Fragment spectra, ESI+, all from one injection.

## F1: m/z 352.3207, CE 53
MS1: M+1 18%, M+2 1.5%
55.0546:11[C4H7+] 67.0545:25[C5H7+] 69.0700:7[C5H9+] 70.0652:6[C4H8N+] 72.0809:82[C4H10N+] 79.0542:8[C6H7+] 81.0699:15[C6H9+] 90.0915:16[C4H12NO+] 95.0855:8[C7H11+] 352.3212:100[precursor]
Assignment: Tentatively 2-(dimethylamino)ethyl (9Z,12Z)-octadeca-9,12-dienoate, CCCCCC=CCC=CCCCCCCCC(=O)OCCN(C)C or a related isomer (C22H41NO2, [M+H]+). Likely class: Fatty Acyls. Confidence 0.55. Elutes at 33 s.
Structure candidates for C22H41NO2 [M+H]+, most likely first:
2-(dimethylamino)ethyl (9Z,12Z)-octadeca-9,12-dienoate, CCCCCC=CCC=CCCCCCCCC(=O)OCCN(C)C, p=0.55
N-(1-hydroxybutan-2-yl)octadeca-9,12-dienamide, CCCCCC=CCC=CCCCCCCCC(=O)NC(CC)CO, p=0.05
something else, p=0.40

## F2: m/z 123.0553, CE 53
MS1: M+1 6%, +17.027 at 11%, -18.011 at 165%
80.0496:26[C5H6N+] 91.9998:5 95.0605:12[C5H7N2+] 96.0445:12[C5H6NO+] 123.0555:100[precursor]
Assignment: Likely Nicotinamide, NC(=O)c1cccnc1 (C6H6N2O, [M+H]+). Likely class: Pyridines and derivatives. Confidence 0.89. Elutes at 33 s.
Structure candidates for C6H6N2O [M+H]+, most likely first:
Nicotinamide, NC(=O)c1cccnc1, p=0.89
Isonicotinamide, NC(=O)c1ccncc1, p=0.04
something else, p=0.07

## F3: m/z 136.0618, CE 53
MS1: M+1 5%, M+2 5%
65.1141:6 68.7448:6 86.3563:8 92.0245:9[C4H2N3+] 119.0358:15[C5H3N4+] 136.0620:100[precursor]
Assignment: The ion is C5H6N5+. Confidence 1.00. Elutes at 33 s.

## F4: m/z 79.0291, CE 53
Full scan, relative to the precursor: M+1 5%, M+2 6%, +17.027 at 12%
52.0186:100[C3H2N+] 55.8263:9
Assignment: Ion C4H3N2+, likely [M+H]+ of C4H2N2; structure open. A better scan would help confirm this. Confidence 0.74. Elutes at 33 s.

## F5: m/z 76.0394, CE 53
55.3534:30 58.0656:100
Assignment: Best ion formula, uncertain: C2H6NO2+. A better scan would help confirm this. Much of the strong signal is not assigned to this ion. Elutes at 34 s.

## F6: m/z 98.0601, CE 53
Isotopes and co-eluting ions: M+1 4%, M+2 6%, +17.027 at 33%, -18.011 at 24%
57.0337:5[C3H5O+] 70.0653:6[C4H8N+] 72.8004:3 75.7635:3 87.4411:3 98.0602:100[precursor]
Assignment: The ion is C5H8NO+. Confidence 1.00. Elutes at 36 s.

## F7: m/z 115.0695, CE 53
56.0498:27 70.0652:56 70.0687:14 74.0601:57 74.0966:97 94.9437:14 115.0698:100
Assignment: Best ion formula, uncertain: C4H8N3O+. What was isolated is the M+1 isotope of that ion. Elutes at 37 s.

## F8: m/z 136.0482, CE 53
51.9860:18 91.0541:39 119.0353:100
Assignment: Best ion formula, uncertain: C4H7N3NaO+. This ion alone may not settle the call. The spectrum may be mixed. Elutes at 37 s.

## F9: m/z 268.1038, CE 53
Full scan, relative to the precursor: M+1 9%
92.0060:7 119.0359:16[C5H3N4+] 133.8753:6 136.0619:100[C5H6N5+ protonated adenine] 137.0465:10[C5H5N4O+] 139.9885:6 179.2127:7 195.0770:5[C9H11N2O3+] 221.7899:6 268.1058:17[precursor]
Assignment: Likely Adenosine, Nc1ncnc2c1ncn2C1OC(CO)C(O)C1O (C10H13N5O4, [M+H]+). Likely class: Purine nucleosides. Confidence 0.82. Elutes at 39 s.
Structure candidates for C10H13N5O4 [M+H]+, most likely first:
Adenosine, Nc1ncnc2c1ncn2C1OC(CO)C(O)C1O, p=0.82
something else, p=0.18

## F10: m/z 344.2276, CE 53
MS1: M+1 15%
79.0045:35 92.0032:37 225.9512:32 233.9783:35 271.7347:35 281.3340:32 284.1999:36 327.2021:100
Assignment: The ion is C14H34NO8+. A better scan would help confirm this. Much of the strong signal is not assigned to this ion. Elutes at 40 s.

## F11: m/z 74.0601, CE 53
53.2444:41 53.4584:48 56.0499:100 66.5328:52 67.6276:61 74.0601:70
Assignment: The ion is C3H8NO+. A better scan would help confirm this. The spectrum may be mixed. Elutes at 43 s.

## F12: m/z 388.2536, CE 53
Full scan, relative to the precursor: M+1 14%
89.0599:37[C4H9O2+ (piece *CCOCCO)] 91.9293:18 92.0023:48 133.0871:20 371.2284:100[C16H35O9+] 388.2564:40[precursor]
Assignment: Likely Octaethylene glycol, OCCOCCOCCOCCOCCOCCOCCOCCO (C16H34O9, [M+NH4]+). Confidence 0.80. Elutes at 43 s.
Structure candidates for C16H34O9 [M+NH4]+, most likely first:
Octaethylene glycol, OCCOCCOCCOCCOCCOCCOCCOCCO, p=0.80
something else, p=0.20

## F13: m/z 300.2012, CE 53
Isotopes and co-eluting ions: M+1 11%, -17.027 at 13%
89.0600:46[C4H9O2+] 91.9988:49 92.0048:70 144.8243:30 283.1763:100[C12H27O7+] 289.7222:27
Assignment: The ion is C12H30NO7+. Likely class: Organooxygen compounds. A better scan would help confirm this. Confidence 0.98. Elutes at 43 s.

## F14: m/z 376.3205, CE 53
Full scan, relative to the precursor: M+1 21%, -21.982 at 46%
72.0810:100[C4H10N+] 78.9674:11 79.0545:16[C6H7+] 87.9083:15 91.0545:15[C7H7+] 281.8920:14 281.9608:16 376.3208:99[precursor]
Assignment: Best ion formula, uncertain: C24H42NO2+. Confidence 0.85. Elutes at 43 s.

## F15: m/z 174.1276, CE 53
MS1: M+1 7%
64.9336:13 86.0961:30[C5H12N+] 87.0998:53 91.0544:26[C7H7+] 92.0027:25 132.0810:31[C9H10N+] 144.0807:35[C10H10N+] 174.1282:100[precursor]
Assignment: The ion is C12H16N+. Confidence 0.98. Elutes at 43 s.

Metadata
Organism: Mus musculus
MS platform: Thermo Q Exactive Orbitrap
This injection: time: 4 h after injection; material: duodenum intestinal content; treatment: vehicle (saline); sample source: Intestinal content; treatment group: Vehicle; chromatography: HILIC; Merck SeQuant ZIC-HILIC (150 x 2.1 mm, 5 µm)
Project: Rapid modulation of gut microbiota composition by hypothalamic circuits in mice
